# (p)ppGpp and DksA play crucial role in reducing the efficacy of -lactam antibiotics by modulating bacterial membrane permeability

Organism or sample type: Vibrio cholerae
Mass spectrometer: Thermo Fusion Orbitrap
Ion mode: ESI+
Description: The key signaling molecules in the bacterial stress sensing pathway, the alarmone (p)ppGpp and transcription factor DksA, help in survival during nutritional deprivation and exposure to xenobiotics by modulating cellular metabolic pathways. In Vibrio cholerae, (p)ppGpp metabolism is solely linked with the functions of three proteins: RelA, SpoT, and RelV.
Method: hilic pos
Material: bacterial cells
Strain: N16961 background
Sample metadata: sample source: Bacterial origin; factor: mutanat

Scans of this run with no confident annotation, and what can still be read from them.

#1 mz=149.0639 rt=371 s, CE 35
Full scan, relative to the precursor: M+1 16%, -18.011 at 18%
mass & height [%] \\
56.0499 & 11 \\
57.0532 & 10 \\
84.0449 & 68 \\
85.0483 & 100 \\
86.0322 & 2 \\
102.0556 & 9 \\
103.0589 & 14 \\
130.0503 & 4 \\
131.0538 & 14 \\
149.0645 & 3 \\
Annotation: Composition C5H10NO4+; not identified further. The selected precursor is its M+1 isotope peak.

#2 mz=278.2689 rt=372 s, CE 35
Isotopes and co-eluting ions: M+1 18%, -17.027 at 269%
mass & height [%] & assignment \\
57.0703 & 31 & C4H9+ \\
59.0495 & 100 & C3H7O+ \\
71.0860 & 35 & C5H11+ \\
79.0129 & 2 &  \\
84.0447 & 6 &  \\
85.0482 & 4 &  \\
85.1017 & 27 & C6H13+ loss of C9H23NO3 \\
103.0759 & 71 & C5H11O2+ loss of C10H25NO \\
121.0865 & 15 & C5H13O3+ loss of C10H23N \\
141.9997 & 2 &  \\
149.0240 & 4 &  \\
219.0579 & 7 &  \\
Annotation: Tentatively 1-[2-(2-methoxyethoxy)ethoxy]decane, CCCCCCCCCCOCCOCCOC or a related isomer (C15H32O3, [M+NH4]+). Likely class: Organooxygen compounds. Confidence 0.52.
Structure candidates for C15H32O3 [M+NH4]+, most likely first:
1-[2-(2-methoxyethoxy)ethoxy]decane, CCCCCCCCCCOCCOCCOC: 0.52
2-(1-decoxypropan-2-yloxy)ethanol, CCCCCCCCCCOCC(C)OCCO: 0.04
other: 0.44

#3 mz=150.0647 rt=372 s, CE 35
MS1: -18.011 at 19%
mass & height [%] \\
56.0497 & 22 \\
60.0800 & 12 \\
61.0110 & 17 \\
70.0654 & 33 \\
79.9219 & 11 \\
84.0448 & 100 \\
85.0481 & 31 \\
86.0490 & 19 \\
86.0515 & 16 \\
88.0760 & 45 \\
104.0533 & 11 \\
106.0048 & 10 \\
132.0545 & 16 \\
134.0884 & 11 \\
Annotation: Neutral losses: H2O to 132.0545, CH2O2 + H2O to 86.0490. Formula: undetermined. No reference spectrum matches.
